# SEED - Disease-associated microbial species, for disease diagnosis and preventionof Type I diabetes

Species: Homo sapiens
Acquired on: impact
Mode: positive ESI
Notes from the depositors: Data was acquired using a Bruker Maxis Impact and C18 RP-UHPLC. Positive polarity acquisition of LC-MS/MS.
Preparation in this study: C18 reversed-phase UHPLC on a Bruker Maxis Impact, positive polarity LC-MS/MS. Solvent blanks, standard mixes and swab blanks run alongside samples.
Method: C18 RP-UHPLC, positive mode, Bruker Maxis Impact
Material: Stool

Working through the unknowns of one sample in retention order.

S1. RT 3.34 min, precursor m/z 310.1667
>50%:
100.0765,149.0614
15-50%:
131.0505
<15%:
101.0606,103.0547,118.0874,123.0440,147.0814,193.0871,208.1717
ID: Tentative composition C16H24NO5+. (p = 0.55).
Annotated peaks: 208.1717 C13H22NO+ | 193.0871 C11H13O3+ | 149.0614 C9H9O2+ | 147.0814 C10H11O+ | 131.0505 C9H7O+ | 123.0440 C7H7O2+ | 118.0874 C5H12NO2+ | 103.0547 C8H7+ | 101.0606 C5H9O2+ | 100.0765 C5H10NO+

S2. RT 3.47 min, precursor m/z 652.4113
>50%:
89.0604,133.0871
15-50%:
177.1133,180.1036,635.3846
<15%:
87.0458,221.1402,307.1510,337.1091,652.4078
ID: Likely HO-PEG14-OH, OCCOCCOCCOCCOCCOCCOCCOCCOCCOCCOCCOCCOCCOCCO (C28H58O15, [M+NH4]+). (p = 0.82).
Chance of each structure for C28H58O15 [M+NH4]+: HO-PEG14-OH, OCCOCCOCCOCCOCCOCCOCCOCCOCCOCCOCCOCCOCCOCCO 0.82 | none of these 0.18
Annotated peaks: 307.1510 C24H19+ | 221.1402 C10H21O5+ from *CCOCCOCCOCCOCCO | 180.1036 C10H14NO2+ | 177.1133 C8H17O4+ from *CCOCCOCCOCCO | 133.0871 C6H13O3+ from *CCOCCOCCO | 89.0604 C4H9O2+ from *CCOCCO | 87.0458 C4H7O2+

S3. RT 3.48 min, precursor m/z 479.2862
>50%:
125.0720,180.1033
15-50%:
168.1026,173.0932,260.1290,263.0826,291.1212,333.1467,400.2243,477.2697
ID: Unknown.
